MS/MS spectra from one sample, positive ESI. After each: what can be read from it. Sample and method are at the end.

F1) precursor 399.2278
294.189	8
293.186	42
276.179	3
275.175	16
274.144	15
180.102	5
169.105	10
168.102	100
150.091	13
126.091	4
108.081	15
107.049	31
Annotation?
Likely formula C23H30N2O4 ([M+H]+, ion C23H31N2O4+). (p = 0.85). Eluted at 3.8 min.
Peak formulas, by exact mass: 293.186: C16H25N2O3+; 275.175: C16H23N2O2+; 274.144: C16H20NO3+; 180.102: C10H14NO2+; 168.102: C9H14NO2+; 150.091: C9H12NO+; 126.091: C7H12NO+; 108.081: C7H10N+; 107.049: C7H7O+

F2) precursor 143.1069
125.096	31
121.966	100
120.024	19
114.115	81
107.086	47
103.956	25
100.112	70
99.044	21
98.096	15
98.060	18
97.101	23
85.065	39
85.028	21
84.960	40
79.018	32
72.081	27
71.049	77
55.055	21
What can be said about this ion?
Ion formula probably C8H15O2+. Much of the strong signal is not assigned to this ion. Eluted at 3.8 min.

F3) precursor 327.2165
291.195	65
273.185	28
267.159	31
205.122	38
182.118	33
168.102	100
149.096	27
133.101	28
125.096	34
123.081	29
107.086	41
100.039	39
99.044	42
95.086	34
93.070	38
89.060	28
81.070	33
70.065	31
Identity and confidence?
Losses from the precursor: 2 H2O to 291.195, 3 H2O to 273.185. By mass alone: 149.096 C10H13O+, 133.101 C10H13+, 125.096 C8H13O+, 123.081 C8H11O+, 107.086 C8H11+, 100.039 C4H6NO2+, 99.044 C5H7O2+, 95.086 C7H11+, 93.070 C7H9+, 89.060 C4H9O2+, 81.070 C6H9+, 70.065 C4H8N+. Eluted at 3.8 min.

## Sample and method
Organism: Homo sapiens
Mass spectrometer: Q Exactive
Study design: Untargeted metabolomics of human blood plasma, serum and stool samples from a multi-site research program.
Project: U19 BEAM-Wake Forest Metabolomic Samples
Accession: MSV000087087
